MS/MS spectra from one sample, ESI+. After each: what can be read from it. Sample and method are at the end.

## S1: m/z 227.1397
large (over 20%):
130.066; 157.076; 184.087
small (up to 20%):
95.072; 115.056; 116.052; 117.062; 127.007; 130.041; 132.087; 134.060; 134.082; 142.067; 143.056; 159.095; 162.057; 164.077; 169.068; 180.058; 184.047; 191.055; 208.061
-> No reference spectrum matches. No confident formula. tR 133 s.

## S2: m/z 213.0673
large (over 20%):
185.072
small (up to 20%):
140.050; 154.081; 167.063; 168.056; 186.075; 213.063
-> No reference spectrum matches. Formula candidates: C11H14ClO2+ (score 0.32, explains 51%). Mass differences fit CH2O2 to 167.063. tR 149 s.

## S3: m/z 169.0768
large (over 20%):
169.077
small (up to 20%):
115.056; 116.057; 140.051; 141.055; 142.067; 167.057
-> Tentatively Norharman, c1ccc2c(c1)[nH]c1cnccc12 (C11H8N2, [M+H]+). Likely class: Indoles and derivatives. A better scan would help confirm this. tR 158 s.
Annotated peaks: 115.056 C9H7+ (C2H2N2 lost); 140.051 C10H6N+ (CH3N lost); 169.077 C11H9N2+ precursor
Candidates for C11H8N2 [M+H]+, with the chance of each: Norharman, c1ccc2c(c1)[nH]c1cnccc12 (52%); 5-Carboline, c1ccc2c(c1)[nH]c1ccncc12 (4%); not listed (44%)

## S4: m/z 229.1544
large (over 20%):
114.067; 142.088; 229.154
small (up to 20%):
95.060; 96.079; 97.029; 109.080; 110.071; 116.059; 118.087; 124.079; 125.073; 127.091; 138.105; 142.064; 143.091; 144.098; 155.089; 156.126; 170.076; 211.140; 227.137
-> Likely Tmap, CC(C(=O)N1CCCC1C(=O)[O-])[N+](C)(C)C (C11H21N2O3, [M]+). A better scan would help confirm this. tR 24 s.
Annotated peaks: 97.029 C5H5O2+; 118.087 C5H12NO2+; 142.088 C7H12NO2+ (C4H9NO lost); 229.154 C11H21N2O3+ precursor
Candidates for C11H20N2O3 [M]+, with the chance of each: Tmap, CC(C(=O)N1CCCC1C(=O)[O-])[N+](C)(C)C (73%); not listed (27%)

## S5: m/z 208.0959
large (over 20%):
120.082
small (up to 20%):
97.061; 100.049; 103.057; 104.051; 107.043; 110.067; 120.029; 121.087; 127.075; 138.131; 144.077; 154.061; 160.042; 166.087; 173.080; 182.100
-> Likely N-acetylphenylalanine, CC(=O)NC(Cc1ccccc1)C(=O)O (C11H13NO3, [M+H]+). Likely class: Carboxylic acids and derivatives. A better scan would help confirm this. tR 173 s.
Annotated peaks: 120.082 C8H10N+ phenylalanine immonium; 166.087 C9H12NO2+ (C2H2O lost)
Candidates for C11H13NO3 [M+H]+, with the chance of each: N-acetylphenylalanine, CC(=O)NC(Cc1ccccc1)C(=O)O (77%); not listed (23%)

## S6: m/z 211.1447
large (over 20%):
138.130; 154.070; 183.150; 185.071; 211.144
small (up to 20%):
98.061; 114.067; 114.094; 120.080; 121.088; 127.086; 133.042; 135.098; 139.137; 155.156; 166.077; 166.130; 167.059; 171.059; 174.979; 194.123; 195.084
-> Tentatively Cyclo(proline-leucine), CC(C)CC1NC(=O)C2CCCN2C1=O or a related isomer (C11H18N2O2, [M+H]+). tR 173 s.

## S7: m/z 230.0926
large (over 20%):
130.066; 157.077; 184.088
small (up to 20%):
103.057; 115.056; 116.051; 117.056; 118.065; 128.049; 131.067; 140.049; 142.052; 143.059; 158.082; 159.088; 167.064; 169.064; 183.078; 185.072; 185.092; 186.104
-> Tentative composition C12H12N3O2+. Another ion of the same compound would help confirm this. tR 140 s.
Annotated peaks: 116.051 C8H6N+; 128.049 C9H6N+; 130.066 C9H8N+; 140.049 C10H6N+ (C2H6N2O2 lost); 157.077 C10H9N2+ (C2H3NO2 lost); 184.088 C11H10N3+ (CH2O2 lost); 185.072 C11H9N2O+ (CH3NO lost); 186.104 C11H12N3+ (CO2 lost)

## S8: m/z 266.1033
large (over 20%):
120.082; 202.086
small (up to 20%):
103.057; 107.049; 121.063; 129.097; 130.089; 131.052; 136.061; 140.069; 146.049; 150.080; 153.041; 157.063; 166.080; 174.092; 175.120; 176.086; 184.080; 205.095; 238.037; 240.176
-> Tentative composition C13H16NO5+. Likely class: Carboxylic acids and derivatives. tR 174 s.
Annotated peaks: 107.049 C7H7O+; 120.082 C8H10N+; 136.061 C4H10NO4+; 174.092 C11H12NO+ (C2H4O4 lost); 202.086 C12H12NO2+ (CH2O2 + H2O lost)
Candidates for C13H15NO5 [M+H]+, with the chance of each: N-succinyl-phenylalanine, O=C(O)CCC(=O)NC(Cc1ccccc1)C(=O)O (40%); not listed (60%)

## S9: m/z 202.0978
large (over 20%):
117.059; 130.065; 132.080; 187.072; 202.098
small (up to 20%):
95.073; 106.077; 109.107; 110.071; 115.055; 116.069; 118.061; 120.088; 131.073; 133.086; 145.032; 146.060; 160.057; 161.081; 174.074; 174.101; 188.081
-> Composition C11H12N3O+; not identified further. A better scan would help confirm this. tR 165 s.
Annotated peaks: 110.071 C5H8N3+ (C6H4O lost); 115.055 C9H7+ (C2H5N3O lost); 130.065 C9H8N+ (C2H4N2O lost); 132.080 C9H10N+ (C2H2N2O lost); 146.060 C9H8NO+ (C2H4N2 lost); 188.081 C10H10N3O+ (CH2 lost); 202.098 C11H12N3O+ precursor

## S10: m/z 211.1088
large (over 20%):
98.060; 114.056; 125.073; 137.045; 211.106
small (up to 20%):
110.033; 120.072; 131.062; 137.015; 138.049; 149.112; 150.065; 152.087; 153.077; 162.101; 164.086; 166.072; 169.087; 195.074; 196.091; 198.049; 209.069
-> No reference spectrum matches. No confident formula. Low-mass fragments fit 125.073 C6H9N2O+, 114.056 C5H8NO2+. tR 27 s.

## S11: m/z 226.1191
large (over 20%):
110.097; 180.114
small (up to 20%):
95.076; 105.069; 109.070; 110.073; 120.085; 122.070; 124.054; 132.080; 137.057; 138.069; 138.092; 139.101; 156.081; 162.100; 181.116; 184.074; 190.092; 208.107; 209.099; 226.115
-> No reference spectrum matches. Formula candidates: C10H16N3O3+ (score 0.59, explains 60%); C8H21NO4P+ (score 0.40, explains 52%). Top candidate: [M+H]+ of C10H15N3O3. Under C10H16N3O3+: fragments: 208.107 C10H14N3O2+, 180.114 C9H14N3O+, 138.092 C8H12NO+, 132.080 C9H10N+, 122.070 C6H8N3+, 110.097 C7H12N+, 105.069 C8H9+. Mass differences fit CH2O2 to 180.114. tR 37 s.

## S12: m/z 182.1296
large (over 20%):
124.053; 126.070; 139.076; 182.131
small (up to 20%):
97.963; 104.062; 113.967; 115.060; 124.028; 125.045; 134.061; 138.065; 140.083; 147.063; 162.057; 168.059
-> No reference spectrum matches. Formula candidates: C7H21NO2P+ (score 0.26, explains 45%). Mass differences fit C3H6 to 140.083. tR 160 s.

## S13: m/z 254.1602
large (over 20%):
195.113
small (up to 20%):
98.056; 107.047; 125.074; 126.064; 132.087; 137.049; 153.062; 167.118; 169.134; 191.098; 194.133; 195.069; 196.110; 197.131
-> Tentatively Verpacamide A, NC(N)=NCCCC1NC(=O)C2CCCN2C1=O or a related isomer (C11H19N5O2, [M+H]+). A better scan would help confirm this. tR 28 s.
Annotated peaks: 167.118 C9H15N2O+ (C2H5N3O lost); 169.134 C9H17N2O+ (C2H3N3O lost); 195.113 C10H15N2O2+ (CH5N3 lost)
Candidates for C11H19N5O2 [M+H]+, with the chance of each: Verpacamide A, NC(N)=NCCCC1NC(=O)C2CCCN2C1=O (57%); not listed (43%)

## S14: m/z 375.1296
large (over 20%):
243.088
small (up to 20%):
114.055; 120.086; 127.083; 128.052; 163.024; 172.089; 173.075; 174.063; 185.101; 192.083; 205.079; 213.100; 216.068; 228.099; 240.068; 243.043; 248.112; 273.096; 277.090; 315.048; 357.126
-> C17H19N4O6+; most likely C17H18N4O6 as [M+H]+. No structure assigned. Likely class: Pteridines and derivatives. A better scan would help confirm this. tR 172 s.
Annotated peaks: 114.055 C5H8NO2+; 228.099 C9H14N3O4+; 243.088 C12H11N4O2+
Candidates for C17H18N4O6 [M+H]+, with the chance of each: Cc1cc2nc3c(=O)[nH]c(=O)nc-3n(CC(O)C(O)C(=O)CO)c2cc1C (24%); Cc1cc2nc3c(=O)[nH]c(=O)nc-3n(CC3OC(O)C(O)C3O)c2cc1C (6%); not listed (70%)

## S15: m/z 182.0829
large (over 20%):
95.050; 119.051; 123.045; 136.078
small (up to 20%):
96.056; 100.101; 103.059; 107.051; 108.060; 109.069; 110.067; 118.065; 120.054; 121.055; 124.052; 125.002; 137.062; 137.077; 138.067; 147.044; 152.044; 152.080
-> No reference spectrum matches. No confident formula. Mass differences fit CH2O2 to 136.078, C2H5NO2 to 107.051. Low-mass fragments fit 118.065 C8H8N+. tR 21 s.

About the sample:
Source given for the study: animalia
Instrument: maXis
Preparation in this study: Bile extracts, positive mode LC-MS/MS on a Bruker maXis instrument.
Material: bile
Method: positive mode LC-MS/MS, maXis
Study: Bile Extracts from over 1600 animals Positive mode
